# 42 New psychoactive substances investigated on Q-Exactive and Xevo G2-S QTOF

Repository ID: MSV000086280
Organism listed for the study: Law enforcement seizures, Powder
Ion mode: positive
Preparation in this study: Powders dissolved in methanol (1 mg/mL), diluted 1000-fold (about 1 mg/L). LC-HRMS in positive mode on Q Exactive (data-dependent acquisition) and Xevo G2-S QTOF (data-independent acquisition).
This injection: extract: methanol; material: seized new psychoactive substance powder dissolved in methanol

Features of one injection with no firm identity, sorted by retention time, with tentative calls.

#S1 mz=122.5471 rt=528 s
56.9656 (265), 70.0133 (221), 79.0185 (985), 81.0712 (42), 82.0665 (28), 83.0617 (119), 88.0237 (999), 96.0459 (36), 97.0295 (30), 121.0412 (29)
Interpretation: No confident formula. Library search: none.

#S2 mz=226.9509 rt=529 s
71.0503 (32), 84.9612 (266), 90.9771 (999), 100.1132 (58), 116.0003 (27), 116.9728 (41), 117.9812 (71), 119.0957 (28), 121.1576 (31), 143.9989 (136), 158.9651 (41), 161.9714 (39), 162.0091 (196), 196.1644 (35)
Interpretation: Likely inorganic or metal-containing ion.

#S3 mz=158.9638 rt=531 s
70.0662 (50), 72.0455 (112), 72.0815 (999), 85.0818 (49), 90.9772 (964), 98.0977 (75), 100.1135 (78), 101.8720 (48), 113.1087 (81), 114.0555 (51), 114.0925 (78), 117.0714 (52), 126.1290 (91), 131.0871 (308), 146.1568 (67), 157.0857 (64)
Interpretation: No confident formula. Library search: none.

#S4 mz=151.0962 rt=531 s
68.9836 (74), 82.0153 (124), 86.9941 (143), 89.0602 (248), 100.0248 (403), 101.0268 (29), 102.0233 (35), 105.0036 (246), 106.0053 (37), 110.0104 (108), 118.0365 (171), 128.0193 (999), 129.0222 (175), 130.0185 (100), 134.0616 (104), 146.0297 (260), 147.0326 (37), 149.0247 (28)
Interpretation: Ion formula C6H15O4+; adduct and structure open. Some main peaks are unassigned, so the spectrum may be mixed.

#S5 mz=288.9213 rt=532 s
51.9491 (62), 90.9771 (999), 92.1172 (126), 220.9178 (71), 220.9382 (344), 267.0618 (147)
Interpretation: Likely inorganic or metal-containing ion.

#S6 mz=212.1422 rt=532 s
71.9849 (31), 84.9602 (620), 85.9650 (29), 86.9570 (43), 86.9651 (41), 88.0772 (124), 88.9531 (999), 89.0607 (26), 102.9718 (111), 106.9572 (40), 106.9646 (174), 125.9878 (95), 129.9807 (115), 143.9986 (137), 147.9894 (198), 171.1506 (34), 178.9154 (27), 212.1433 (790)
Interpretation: Best ion formula, uncertain: C13H19NNa+. Another ion of the same compound would help confirm this. Some main peaks are unassigned, so the spectrum may be mixed.

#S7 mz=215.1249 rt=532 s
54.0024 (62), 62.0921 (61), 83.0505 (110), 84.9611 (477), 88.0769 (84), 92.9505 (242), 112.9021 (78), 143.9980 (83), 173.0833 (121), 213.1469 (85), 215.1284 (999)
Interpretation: No confident formula. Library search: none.

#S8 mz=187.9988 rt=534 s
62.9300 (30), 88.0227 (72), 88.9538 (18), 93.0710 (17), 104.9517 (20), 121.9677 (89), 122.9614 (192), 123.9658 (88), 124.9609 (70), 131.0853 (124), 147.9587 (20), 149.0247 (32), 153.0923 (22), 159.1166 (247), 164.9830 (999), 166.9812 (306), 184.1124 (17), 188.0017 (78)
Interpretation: Likely inorganic or metal-containing ion.
